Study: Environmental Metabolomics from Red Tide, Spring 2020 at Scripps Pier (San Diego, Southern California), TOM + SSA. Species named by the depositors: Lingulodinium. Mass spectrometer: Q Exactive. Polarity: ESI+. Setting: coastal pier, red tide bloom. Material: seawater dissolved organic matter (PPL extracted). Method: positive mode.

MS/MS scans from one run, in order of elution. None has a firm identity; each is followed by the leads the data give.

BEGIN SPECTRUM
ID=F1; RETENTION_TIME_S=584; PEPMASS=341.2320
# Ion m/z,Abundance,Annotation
79.055,22,C6H7+
81.070,31,C6H9+
91.055,30,C7H7+
93.070,27,C7H9+
95.086,23,C7H11+
105.070,28,C8H9+
107.049,16,C7H7O+
107.086,17,C8H11+
109.065,23,C7H9O+
111.044,23,C6H7O2+
117.070,26,C9H9+
119.086,20,C9H11+
121.065,30,C8H9O+
129.070,22,C10H9+
131.086,30,C10H11+
133.101,20,C10H13+
137.060,100,C8H9O2+
141.070,15,C11H9+
143.086,25,C11H11+
145.101,19,C11H13+
147.117,16,C11H15+
149.096,66,C10H13O+
155.085,15,C12H11+
157.101,16,C12H13+
169.101,18,C13H13+
305.212,71,C19H29O3+ (loss of 2 H2O)
323.199,19,
323.225,16,
END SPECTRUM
Likely formula C19H32O5 ([M+H]+, ion C19H33O5+).

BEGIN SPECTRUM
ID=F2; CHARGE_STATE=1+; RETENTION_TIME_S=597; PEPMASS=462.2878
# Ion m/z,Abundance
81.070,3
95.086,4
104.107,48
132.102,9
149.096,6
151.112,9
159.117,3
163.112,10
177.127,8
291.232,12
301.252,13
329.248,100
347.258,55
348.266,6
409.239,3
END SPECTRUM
Candidate ion formulas, none certain: C23H44NO6S+ (97% of fragment height). Top candidate: [M+H]+ of C23H43NO6S. Assuming C23H44NO6S+: peaks explained: 347.258 C22H35O3+, 329.248 C22H33O2+, 301.252 C21H33O+, 291.232 C19H31O2+, 177.127 C12H17O+, 163.112 C11H15O+, 151.112 C10H15O+, 149.096 C10H13O+, 132.102 C6H14NO2+, 104.107 C5H14NO+.

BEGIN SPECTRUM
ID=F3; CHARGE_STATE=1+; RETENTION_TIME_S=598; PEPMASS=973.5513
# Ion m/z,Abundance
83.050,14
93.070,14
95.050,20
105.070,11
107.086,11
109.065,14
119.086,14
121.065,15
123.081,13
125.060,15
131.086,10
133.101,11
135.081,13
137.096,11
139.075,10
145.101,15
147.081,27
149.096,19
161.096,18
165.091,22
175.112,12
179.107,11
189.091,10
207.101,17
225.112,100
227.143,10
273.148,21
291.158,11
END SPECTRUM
By mass alone: 149.096 C10H13O+, 145.101 C11H13+, 137.096 C9H13O+, 135.081 C9H11O+, 133.101 C10H13+, 131.086 C10H11+, 125.060 C7H9O2+, 123.081 C8H11O+, 121.065 C8H9O+, 119.086 C9H11+, 109.065 C7H9O+, 107.086 C8H11+, 105.070 C8H9+, 95.050 C6H7O+, 93.070 C7H9+, 83.050 C5H7O+.
